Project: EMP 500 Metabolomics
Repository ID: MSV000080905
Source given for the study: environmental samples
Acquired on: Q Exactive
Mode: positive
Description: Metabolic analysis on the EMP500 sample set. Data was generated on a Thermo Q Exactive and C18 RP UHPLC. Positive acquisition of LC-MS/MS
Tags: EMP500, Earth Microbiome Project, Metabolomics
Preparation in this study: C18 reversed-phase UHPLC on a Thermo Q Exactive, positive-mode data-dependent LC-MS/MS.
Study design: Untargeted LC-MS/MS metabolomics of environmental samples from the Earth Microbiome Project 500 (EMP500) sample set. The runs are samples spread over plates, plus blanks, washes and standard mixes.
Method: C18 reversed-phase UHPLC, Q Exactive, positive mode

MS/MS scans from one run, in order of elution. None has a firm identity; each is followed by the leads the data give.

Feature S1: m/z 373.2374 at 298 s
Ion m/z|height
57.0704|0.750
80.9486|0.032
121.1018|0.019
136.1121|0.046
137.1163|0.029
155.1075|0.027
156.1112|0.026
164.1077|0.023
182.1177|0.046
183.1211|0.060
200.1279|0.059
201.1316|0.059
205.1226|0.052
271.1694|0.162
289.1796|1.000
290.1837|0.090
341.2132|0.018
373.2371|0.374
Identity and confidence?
Best ion formula, uncertain: C23H33O4+.
Possible structures for C23H32O4 [M+H]+ (probability): CC(C)(C)C(=O)Oc1cc(O)cc2c1C1CCC3(C)C(O)CCC3C1CC2 6% | CC(C)(C)C(=O)Oc1ccc2c(c1)CCC1C2CCC2(C)C(O)C(O)CC12 5% | something else 89%

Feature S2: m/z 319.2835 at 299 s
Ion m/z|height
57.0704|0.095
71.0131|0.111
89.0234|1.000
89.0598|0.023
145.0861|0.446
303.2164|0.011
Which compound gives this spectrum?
Fragments: 145.0861 C7H13O3+, 89.0234 C3H5O3+, 71.0131 C3H3O2+, 57.0704 C4H9+. Tentatively Triethylene Glycol Monododecyl Ether, CCCCCCCCCCCCOCCOCCOCCO or a related isomer (C18H38O4, [M+H]+).
Possible structures for C18H38O4 [M+H]+ (probability): Triethylene Glycol Monododecyl Ether, CCCCCCCCCCCCOCCOCCOCCO 61% | something else 39%

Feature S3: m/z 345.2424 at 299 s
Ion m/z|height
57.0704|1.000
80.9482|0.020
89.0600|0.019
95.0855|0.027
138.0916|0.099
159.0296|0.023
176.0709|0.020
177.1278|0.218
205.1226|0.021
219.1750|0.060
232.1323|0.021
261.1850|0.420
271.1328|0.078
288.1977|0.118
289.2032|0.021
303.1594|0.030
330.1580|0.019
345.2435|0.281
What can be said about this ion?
Peaks explained: 261.1850 C17H25O2+, 177.1278 C12H17O+, 57.0704 C4H9+. Ion C22H33O3+, likely [M+H]+ of C22H32O3; structure open.

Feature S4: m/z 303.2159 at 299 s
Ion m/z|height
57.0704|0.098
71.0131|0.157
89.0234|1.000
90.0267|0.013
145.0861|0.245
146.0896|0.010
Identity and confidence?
Fragment formulas: 145.0861 C7H13O3+, 89.0234 C3H5O3+, 71.0131 C3H3O2+, 57.0704 C4H9+. [M+H]+ of C16H30O5; best candidate, uncertain: dibutyl 2-butoxybutanedioate, CCCCOC(=O)CC(OCCCC)C(=O)OCCCC.
Possible structures for C16H30O5 [M+H]+ (probability): dibutyl 2-butoxybutanedioate, CCCCOC(=O)CC(OCCCC)C(=O)OCCCC 60% | bis(2-methylpropyl) 2-(2-methylpropoxy)butanedioate, CC(C)COC(=O)CC(OCC(C)C)C(=O)OCC(C)C 9% | something else 31%

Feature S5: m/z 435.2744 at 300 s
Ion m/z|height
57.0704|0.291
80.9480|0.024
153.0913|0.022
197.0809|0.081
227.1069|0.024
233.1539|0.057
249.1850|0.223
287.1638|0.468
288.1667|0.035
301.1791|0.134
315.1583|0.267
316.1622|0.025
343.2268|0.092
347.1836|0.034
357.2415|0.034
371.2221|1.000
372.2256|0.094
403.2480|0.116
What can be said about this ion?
Fragment formulas: 403.2480 C24H35O5+, 371.2221 C23H31O4+, 301.1791 C19H25O3+, 287.1638 C18H23O3+, 249.1850 C16H25O2+, 57.0704 C4H9+. Ion C25H39O6+, likely [M+H]+ of C25H38O6; structure open.

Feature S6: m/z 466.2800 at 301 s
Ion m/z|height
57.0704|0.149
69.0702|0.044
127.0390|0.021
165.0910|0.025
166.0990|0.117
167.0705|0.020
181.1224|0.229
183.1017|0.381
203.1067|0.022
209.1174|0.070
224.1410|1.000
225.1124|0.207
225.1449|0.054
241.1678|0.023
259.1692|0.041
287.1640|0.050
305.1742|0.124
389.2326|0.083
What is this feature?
Peaks explained: 389.2326 C23H33O5+, 305.1742 C18H25O4+, 225.1124 C12H17O4+, 183.1017 C10H15O3+, 181.1224 C11H17O2+, 57.0704 C4H9+. Ion C25H40NO7+, likely [M+NH4]+ of C25H36O7; structure open.

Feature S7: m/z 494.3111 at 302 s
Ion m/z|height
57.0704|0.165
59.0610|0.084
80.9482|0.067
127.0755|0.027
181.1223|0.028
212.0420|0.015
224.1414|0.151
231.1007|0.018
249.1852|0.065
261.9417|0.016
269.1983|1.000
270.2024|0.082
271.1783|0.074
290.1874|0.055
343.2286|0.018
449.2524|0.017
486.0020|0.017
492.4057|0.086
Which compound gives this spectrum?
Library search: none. No confident formula. By mass alone: 59.0610 C2H7N2+, 57.0704 C4H9+.

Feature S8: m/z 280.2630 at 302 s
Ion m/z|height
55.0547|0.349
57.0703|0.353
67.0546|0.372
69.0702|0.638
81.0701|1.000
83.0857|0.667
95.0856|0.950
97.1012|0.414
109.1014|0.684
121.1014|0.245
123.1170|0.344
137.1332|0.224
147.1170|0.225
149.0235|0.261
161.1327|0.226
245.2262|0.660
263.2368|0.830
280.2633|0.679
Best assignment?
Fragments: 263.2368 C18H31O+, 95.0856 C7H11+, 81.0701 C6H9+. A weak lead: FA 18:2 amide, C18H33NO, [M+H]+.

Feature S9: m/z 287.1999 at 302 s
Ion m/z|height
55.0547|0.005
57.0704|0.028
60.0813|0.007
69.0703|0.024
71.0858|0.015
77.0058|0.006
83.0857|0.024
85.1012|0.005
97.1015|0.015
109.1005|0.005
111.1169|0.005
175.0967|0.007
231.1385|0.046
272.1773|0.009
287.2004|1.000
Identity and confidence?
Main product ions: 231.1385 C15H19O2+, 97.1015 C7H13+, 83.0857 C6H11+, 71.0858 C5H11+, 69.0703 C5H9+, 57.0704 C4H9+. Best ion formula, uncertain: C19H27O2+. Possibly formed in the source.

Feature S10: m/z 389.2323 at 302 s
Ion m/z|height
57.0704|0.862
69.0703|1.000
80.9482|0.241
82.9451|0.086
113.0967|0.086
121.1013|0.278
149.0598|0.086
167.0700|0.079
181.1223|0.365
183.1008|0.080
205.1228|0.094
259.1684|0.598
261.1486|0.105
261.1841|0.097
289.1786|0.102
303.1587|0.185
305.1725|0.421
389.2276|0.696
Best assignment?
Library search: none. Formula candidates: C23H33O5+ (score 0.73, explains 84%). Under C23H33O5+: fragments: 69.0703 C5H9+, 57.0704 C4H9+.

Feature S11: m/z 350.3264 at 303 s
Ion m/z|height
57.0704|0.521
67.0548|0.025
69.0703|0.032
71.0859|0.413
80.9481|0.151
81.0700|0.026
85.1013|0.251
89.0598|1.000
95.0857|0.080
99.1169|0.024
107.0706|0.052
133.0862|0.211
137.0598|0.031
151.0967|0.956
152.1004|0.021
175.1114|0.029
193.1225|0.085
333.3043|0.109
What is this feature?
Main product ions: 151.0967 C6H15O4+, 57.0704 C4H9+. Tentatively 2-[2-(2-tridecoxyethoxy)ethoxy]ethanol, CCCCCCCCCCCCCOCCOCCOCCO or a related isomer (C19H40O4, [M+NH4]+). Class: Organooxygen compounds.
Possible structures for C19H40O4 [M+NH4]+ (probability): 2-[2-(2-tridecoxyethoxy)ethoxy]ethanol, CCCCCCCCCCCCCOCCOCCOCCO 58% | 2-[2-[2-(11-methyldodecoxy)ethoxy]ethoxy]ethanol, CC(C)CCCCCCCCCCOCCOCCOCCO 7% | something else 35%

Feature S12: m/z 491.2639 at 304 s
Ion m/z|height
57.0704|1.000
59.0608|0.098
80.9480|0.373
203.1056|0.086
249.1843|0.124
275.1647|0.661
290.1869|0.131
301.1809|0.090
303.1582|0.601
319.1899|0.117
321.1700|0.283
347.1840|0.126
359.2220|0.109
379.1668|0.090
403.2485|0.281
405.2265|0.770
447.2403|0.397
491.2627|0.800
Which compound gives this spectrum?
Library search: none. No confident formula. Precursor loses C5H8O4 to 359.2220. By mass alone: 59.0608 C2H7N2+, 57.0704 C4H9+.

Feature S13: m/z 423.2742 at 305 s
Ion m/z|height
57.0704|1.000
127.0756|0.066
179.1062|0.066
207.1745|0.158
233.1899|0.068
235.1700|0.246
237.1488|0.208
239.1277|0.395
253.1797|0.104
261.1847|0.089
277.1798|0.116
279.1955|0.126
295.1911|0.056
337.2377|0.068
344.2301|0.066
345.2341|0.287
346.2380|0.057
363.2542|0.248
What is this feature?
Fragment formulas: 363.2542 C22H35O4+, 239.1277 C13H19O4+, 57.0704 C4H9+. Ion C24H39O6+, likely [M+H]+ of C24H38O6; structure open.

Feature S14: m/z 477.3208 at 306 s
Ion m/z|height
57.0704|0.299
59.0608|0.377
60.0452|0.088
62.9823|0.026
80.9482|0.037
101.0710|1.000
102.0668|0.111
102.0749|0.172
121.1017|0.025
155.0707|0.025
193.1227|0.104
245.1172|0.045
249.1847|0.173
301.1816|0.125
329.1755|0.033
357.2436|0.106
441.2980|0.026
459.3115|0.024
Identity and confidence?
Best ion formula, uncertain: C28H45O6+. This scan alone may not settle the call. Much of the strong signal is not assigned to this ion.

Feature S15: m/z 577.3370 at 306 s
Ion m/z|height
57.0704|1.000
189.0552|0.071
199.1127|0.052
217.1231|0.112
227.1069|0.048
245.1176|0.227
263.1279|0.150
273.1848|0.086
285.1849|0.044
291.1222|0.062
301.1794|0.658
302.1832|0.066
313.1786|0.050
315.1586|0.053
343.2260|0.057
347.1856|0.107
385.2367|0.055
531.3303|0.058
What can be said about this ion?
Ion C32H49O9+, likely [M+H]+ of C32H48O9; structure open.

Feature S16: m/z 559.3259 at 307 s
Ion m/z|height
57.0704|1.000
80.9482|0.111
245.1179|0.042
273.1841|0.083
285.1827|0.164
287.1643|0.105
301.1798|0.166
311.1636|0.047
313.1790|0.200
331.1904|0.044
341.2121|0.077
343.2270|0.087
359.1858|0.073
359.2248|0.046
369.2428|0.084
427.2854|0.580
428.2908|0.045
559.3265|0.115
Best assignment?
Peaks explained: 427.2854 C27H39O4+, 313.1790 C20H25O3+, 57.0704 C4H9+. Best ion formula, uncertain: C32H47O8+.

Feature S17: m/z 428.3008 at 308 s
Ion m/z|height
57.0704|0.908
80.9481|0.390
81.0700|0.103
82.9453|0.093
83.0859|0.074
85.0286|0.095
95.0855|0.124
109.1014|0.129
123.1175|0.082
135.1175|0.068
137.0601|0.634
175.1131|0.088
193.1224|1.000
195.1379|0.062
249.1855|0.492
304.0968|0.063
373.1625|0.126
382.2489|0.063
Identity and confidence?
Fragment formulas: 249.1855 C16H25O2+, 193.1224 C12H17O2+, 137.0601 C8H9O2+, 57.0704 C4H9+. Best ion formula, uncertain: C23H42NO6+.

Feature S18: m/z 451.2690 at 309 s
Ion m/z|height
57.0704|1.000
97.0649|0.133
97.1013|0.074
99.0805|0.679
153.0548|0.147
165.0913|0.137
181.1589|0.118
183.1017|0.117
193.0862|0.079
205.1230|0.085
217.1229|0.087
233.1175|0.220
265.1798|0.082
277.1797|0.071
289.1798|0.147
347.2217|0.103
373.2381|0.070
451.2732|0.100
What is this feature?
Ion C25H39O7+, likely [M+H]+ of C25H38O7; structure open. Another ion of the same compound would help confirm this.

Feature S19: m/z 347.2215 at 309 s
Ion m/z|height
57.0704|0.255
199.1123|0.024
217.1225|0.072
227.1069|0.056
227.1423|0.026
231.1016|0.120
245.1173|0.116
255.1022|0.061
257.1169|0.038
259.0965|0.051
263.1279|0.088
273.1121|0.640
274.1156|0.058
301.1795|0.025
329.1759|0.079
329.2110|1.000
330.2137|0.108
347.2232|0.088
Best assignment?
Fragment formulas: 329.2110 C21H29O3+, 245.1173 C15H17O3+, 231.1016 C14H15O3+, 57.0704 C4H9+. Ion C21H31O4+, likely [M+H]+ of C21H30O4; structure open.

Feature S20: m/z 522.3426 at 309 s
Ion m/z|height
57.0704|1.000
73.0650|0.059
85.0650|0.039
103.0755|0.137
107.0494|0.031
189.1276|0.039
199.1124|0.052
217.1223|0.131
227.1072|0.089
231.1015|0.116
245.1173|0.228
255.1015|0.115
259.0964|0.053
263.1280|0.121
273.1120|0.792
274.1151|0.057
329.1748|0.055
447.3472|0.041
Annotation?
Peaks explained: 273.1120 C16H17O4+, 263.1280 C15H19O4+, 245.1173 C15H17O3+, 217.1223 C14H17O2+, 103.0755 C5H11O2+, 57.0704 C4H9+. Ion C29H48NO7+, likely [M+NH4]+ of C29H44O7; structure open.

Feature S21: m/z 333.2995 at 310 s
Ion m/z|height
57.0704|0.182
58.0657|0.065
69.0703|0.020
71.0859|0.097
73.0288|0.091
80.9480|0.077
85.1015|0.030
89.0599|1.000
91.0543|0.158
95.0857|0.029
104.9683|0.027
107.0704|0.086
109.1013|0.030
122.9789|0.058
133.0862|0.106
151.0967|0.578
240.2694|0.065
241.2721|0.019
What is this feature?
Assigned ions: 151.0967 C6H15O4+, 57.0704 C4H9+. Tentatively 2-[2-(2-tridecoxyethoxy)ethoxy]ethanol, CCCCCCCCCCCCCOCCOCCOCCO or a related isomer (C19H40O4, [M+H]+). Class: Organooxygen compounds.
Possible structures for C19H40O4 [M+H]+ (probability): 2-[2-(2-tridecoxyethoxy)ethoxy]ethanol, CCCCCCCCCCCCCOCCOCCOCCO 54% | 2-[2-[2-(11-methyldodecoxy)ethoxy]ethoxy]ethanol, CC(C)CCCCCCCCCCOCCOCCOCCO 6% | something else 40%

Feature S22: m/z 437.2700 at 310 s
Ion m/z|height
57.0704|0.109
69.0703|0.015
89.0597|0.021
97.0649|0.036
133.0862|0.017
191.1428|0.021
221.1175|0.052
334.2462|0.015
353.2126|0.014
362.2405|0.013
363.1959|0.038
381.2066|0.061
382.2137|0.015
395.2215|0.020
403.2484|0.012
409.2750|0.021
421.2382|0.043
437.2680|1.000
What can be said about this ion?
Best ion formula, uncertain: C28H37O4+. This scan alone may not settle the call.
Possible structures for C28H36O4 [M+H]+ (probability): Azadirone, CC(=O)OC1CC2C(C)(C)C(=O)C=CC2(C)C2CCC3(C)C(=CCC3c3ccoc3)C12C 15% | something else 85%

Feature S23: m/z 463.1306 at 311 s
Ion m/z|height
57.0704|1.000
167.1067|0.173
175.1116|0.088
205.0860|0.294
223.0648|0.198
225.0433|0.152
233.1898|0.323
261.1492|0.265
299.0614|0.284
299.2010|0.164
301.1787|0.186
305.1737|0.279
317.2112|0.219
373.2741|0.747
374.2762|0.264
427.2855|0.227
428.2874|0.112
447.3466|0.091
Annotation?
Best ion formula, uncertain: C23H22F3N2O3S+. This scan alone may not settle the call. Much of the strong signal is not assigned to this ion.

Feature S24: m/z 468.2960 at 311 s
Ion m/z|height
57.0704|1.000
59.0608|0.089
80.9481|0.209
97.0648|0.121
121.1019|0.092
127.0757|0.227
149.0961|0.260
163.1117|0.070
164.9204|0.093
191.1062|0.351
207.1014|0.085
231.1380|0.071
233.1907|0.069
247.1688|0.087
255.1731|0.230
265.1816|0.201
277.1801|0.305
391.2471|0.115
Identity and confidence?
Main product ions: 277.1801 C17H25O3+, 191.1062 C12H15O2+, 57.0704 C4H9+. Best ion formula, uncertain: C25H42NO7+.

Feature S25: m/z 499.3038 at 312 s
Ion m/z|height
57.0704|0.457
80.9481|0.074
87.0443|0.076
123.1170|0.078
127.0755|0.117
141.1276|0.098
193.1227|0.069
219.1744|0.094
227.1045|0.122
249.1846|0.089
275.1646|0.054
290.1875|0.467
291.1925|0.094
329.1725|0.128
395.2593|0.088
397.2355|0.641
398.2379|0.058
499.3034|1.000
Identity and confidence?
Main product ions: 397.2355 C23H34NaO4+, 57.0704 C4H9+. Best ion formula, uncertain: C28H44NaO6+.
